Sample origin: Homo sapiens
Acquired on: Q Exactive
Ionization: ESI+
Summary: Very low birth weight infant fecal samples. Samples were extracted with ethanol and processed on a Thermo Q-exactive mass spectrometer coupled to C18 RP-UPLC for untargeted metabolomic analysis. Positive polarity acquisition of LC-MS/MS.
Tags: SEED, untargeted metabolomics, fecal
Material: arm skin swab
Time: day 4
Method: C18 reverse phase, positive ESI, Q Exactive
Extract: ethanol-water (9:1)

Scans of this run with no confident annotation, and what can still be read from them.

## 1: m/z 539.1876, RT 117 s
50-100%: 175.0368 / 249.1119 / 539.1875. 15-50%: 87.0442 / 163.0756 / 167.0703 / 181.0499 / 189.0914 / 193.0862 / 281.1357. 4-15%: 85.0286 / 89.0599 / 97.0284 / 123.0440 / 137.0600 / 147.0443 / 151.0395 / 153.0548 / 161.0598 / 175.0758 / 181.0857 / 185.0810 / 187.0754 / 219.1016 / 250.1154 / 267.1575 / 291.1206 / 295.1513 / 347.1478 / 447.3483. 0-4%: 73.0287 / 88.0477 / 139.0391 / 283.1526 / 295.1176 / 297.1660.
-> Likely formula C27H32O10 ([M+Na]+, ion C27H32NaO10+). Another ion of the same compound would help confirm this.
Peak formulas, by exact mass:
- 85.0286 C4H5O2+
- 87.0442 C4H7O2+
- 89.0599 C4H9O2+
- 97.0284 C5H5O2+
- 123.0440 C7H7O2+
- 137.0600 C8H9O2+
- 147.0443 C9H7O2+
- 151.0395 C8H7O3+
- 153.0548 C8H9O3+
- 161.0598 C10H9O2+
- 163.0756 C10H11O2+
- 167.0703 C9H11O3+
- 175.0368 C8H8NaO3+
- 175.0758 C11H11O2+
- 181.0499 C9H9O4+
- 181.0857 C10H13O3+
- 185.0810 C9H13O4+
- 187.0754 C12H11O2+
- 189.0914 C12H13O2+
- 193.0862 C11H13O3+
- 219.1016 C13H15O3+
- 249.1119 C14H17O4+
- 267.1575 C13H24NaO4+
- 281.1357 C13H22NaO5+
- 291.1206 C14H20NaO5+
- 295.1513 C14H24NaO5+
- 539.1875 C27H32NaO10+ precursor

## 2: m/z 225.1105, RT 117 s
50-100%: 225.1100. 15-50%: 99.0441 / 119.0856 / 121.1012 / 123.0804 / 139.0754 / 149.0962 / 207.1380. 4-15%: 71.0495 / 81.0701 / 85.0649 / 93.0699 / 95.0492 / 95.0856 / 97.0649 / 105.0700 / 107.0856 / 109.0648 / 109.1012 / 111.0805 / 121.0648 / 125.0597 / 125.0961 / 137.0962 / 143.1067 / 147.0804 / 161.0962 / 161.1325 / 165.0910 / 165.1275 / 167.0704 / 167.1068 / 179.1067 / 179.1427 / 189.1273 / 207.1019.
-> Best ion formula, uncertain: C10H18NaO4+. The call may need more than this one scan.
Peak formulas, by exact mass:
- 71.0495 C4H7O+
- 81.0701 C6H9+
- 85.0649 C5H9O+
- 93.0699 C7H9+
- 95.0492 C6H7O+
- 95.0856 C7H11+
- 97.0649 C6H9O+
- 99.0441 C5H7O2+
- 105.0700 C8H9+
- 107.0856 C8H11+
- 109.0648 C7H9O+
- 109.1012 C8H13+
- 111.0805 C7H11O+
- 119.0856 C9H11+
- 121.0648 C8H9O+
- 121.1012 C9H13+
- 123.0804 C8H11O+
- 125.0597 C7H9O2+
- 125.0961 C8H13O+
- 137.0962 C9H13O+ (CH5NaO3 lost)
- 139.0754 C8H11O2+ (C2H7NaO2 lost)
- 143.1067 C8H15O2+ (C2H3NaO2 lost)
- 147.0804 C10H11O+ (H7NaO3 lost)
- 149.0962 C10H13O+ (H5NaO3 lost)
- 165.0910 C10H13O2+ (H5NaO2 lost)
- 167.1068 C10H15O2+ (H3NaO2 lost)
- 225.1100 C10H18NaO4+ precursor

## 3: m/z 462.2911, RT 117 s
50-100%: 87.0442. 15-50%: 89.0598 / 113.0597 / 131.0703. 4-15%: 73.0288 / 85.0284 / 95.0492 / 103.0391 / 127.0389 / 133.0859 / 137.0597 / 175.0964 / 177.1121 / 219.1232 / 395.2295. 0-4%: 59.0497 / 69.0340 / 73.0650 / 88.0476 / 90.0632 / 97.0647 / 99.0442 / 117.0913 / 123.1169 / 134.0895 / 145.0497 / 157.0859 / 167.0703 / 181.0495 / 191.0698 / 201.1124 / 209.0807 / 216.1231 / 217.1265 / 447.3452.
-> Likely formula C19H40O11 ([M+NH4]+, ion C19H44NO11+).
Peak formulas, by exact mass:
- 73.0288 C3H5O2+
- 85.0284 C4H5O2+
- 87.0442 C4H7O2+
- 89.0598 C4H9O2+
- 95.0492 C6H7O+
- 103.0391 C4H7O3+
- 113.0597 C6H9O2+
- 127.0389 C6H7O3+
- 131.0703 C6H11O3+
- 133.0859 C6H13O3+
- 137.0597 C8H9O2+
- 175.0964 C8H15O4+
- 177.1121 C8H17O4+
- 219.1232 C10H19O5+
- 395.2295 C18H35O9+ (CH9NO2 lost)
Structure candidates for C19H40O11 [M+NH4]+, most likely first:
- COC(O)COCCOCCOCCOCCOCCOCCOCCOCCO, p=0.18
- OCCOCCOCCOCCOCCOCCOCCOCCOCCOCO, p=0.05
- something else, p=0.77

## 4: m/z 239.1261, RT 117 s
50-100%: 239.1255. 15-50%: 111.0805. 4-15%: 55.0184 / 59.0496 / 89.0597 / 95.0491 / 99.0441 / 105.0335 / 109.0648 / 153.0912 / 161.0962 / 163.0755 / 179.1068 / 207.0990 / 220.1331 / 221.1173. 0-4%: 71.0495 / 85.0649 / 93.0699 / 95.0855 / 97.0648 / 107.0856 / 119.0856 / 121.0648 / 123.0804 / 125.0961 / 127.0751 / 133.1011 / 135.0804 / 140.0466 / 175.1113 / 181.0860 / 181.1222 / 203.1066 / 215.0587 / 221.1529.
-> Best ion formula, uncertain: C11H20NaO4+. The call may need more than this one scan.
Peak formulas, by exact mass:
- 55.0184 C3H3O+
- 59.0496 C3H7O+
- 71.0495 C4H7O+
- 85.0649 C5H9O+
- 89.0597 C4H9O2+
- 93.0699 C7H9+
- 95.0491 C6H7O+
- 95.0855 C7H11+
- 97.0648 C6H9O+
- 99.0441 C5H7O2+
- 105.0335 C7H5O+
- 107.0856 C8H11+
- 109.0648 C7H9O+
- 111.0805 C7H11O+
- 119.0856 C9H11+
- 121.0648 C8H9O+
- 123.0804 C8H11O+
- 125.0961 C8H13O+
- 127.0751 C7H11O2+
- 133.1011 C10H13+
- 135.0804 C9H11O+
- 153.0912 C9H13O2+ (C2H7NaO2 lost)
- 161.0962 C11H13O+ (H7NaO3 lost)
- 179.1068 C11H15O2+ (H5NaO2 lost)
- 181.1222 C11H17O2+ (H3NaO2 lost)
- 207.0990 C10H16NaO3+ (CH4O lost)
- 239.1255 C11H20NaO4+ precursor

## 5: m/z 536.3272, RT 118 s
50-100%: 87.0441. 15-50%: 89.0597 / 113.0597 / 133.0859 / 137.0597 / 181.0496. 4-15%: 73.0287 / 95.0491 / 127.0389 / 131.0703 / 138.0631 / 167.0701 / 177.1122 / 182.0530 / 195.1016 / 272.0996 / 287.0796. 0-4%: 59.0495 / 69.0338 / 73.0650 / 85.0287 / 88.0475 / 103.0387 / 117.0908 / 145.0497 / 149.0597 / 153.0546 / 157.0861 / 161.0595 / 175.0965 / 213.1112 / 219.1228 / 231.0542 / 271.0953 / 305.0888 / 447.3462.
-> Likely formula C22H46O13 ([M+NH4]+, ion C22H50NO13+).
Peak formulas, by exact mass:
- 73.0287 C3H5O2+
- 87.0441 C4H7O2+
- 89.0597 C4H9O2+
- 95.0491 C6H7O+
- 113.0597 C6H9O2+
- 127.0389 C6H7O3+
- 131.0703 C6H11O3+
- 133.0859 C6H13O3+
- 137.0597 C8H9O2+
- 167.0701 C9H11O3+
- 177.1122 C8H17O4+
- 181.0496 C9H9O4+
- 195.1016 C11H15O3+

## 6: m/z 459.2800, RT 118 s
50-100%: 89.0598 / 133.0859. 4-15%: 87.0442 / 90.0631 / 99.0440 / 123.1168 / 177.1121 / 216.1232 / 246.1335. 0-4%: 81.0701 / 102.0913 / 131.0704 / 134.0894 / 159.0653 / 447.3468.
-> [M+H]+ of C20H42O11, probably decaethylene glycol, OCCOCCOCCOCCOCCOCCOCCOCCOCCOCCO.
Peak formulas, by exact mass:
- 87.0442 C4H7O2+
- 89.0598 C4H9O2+ (*CCOCCO)
- 99.0440 C5H7O2+
- 123.1168 C9H15+
- 133.0859 C6H13O3+ (*CCOCCOCCO)
- 177.1121 C8H17O4+ (*CCOCCOCCOCCO)
Structure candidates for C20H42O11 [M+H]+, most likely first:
- decaethylene glycol, OCCOCCOCCOCCOCCOCCOCCOCCOCCOCCO, p=0.75
- something else, p=0.25

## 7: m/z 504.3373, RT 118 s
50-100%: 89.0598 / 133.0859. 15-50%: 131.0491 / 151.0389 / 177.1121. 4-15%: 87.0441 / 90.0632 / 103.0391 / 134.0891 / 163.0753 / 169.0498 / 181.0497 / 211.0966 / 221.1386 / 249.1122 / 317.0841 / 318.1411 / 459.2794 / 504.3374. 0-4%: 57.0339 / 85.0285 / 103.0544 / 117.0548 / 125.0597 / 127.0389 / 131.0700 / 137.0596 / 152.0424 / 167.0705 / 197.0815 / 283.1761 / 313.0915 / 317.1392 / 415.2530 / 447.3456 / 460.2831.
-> Tentatively CCOCCOCCOCCOCCOCCOCCOCCOCCOCCOCCO (C22H46O11, [M+NH4]+). Class: Organooxygen compounds.
Peak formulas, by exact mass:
- 87.0441 C4H7O2+
- 89.0598 C4H9O2+
- 103.0391 C4H7O3+
- 131.0491 C9H7O+
- 133.0859 C6H13O3+
- 151.0389 C8H7O3+
- 163.0753 C10H11O2+
- 169.0498 C8H9O4+
- 177.1121 C8H17O4+
- 181.0497 C9H9O4+
- 211.0966 C11H15O4+
- 221.1386 C10H21O5+
- 249.1122 C14H17O4+
- 318.1411 C10H24NO10+
- 459.2794 C20H43O11+ (C2H7N lost)
- 504.3374 C22H50NO11+ precursor
Structure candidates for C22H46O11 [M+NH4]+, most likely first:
- CCOCCOCCOCCOCCOCCOCCOCCOCCOCCOCCO, p=0.59
- OCCOCCOCCOCCOCCCCOCCOCCOCCOCCOCCO, p=0.03
- something else, p=0.38

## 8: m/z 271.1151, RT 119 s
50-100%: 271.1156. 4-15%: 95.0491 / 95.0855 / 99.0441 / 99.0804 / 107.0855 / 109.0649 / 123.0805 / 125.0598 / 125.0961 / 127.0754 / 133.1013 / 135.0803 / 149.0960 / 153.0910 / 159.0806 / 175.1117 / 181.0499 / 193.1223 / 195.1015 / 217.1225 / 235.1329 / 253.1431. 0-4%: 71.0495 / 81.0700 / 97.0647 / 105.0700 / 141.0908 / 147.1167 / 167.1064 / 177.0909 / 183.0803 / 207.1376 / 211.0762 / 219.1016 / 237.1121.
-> Tentatively the lipid MG 8:1;O2 (C11H20O6, [M+Na]+). Another ion of the same compound would help confirm this.
Peak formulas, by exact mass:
- 71.0495 C4H7O+
- 81.0700 C6H9+
- 95.0491 C6H7O+
- 95.0855 C7H11+
- 97.0647 C6H9O+
- 99.0441 C5H7O2+
- 99.0804 C6H11O+
- 105.0700 C8H9+
- 107.0855 C8H11+
- 109.0649 C7H9O+
- 123.0805 C8H11O+
- 125.0598 C7H9O2+
- 125.0961 C8H13O+
- 127.0754 C7H11O2+
- 133.1013 C10H13+
- 135.0803 C9H11O+
- 141.0908 C8H13O2+
- 149.0960 C10H13O+
- 153.0910 C9H13O2+
- 167.1064 C10H15O2+
- 177.0909 C11H13O2+ (H7NaO4 lost)
- 195.1015 C11H15O3+ (H5NaO3 lost)
- 271.1156 C11H20NaO6+ precursor
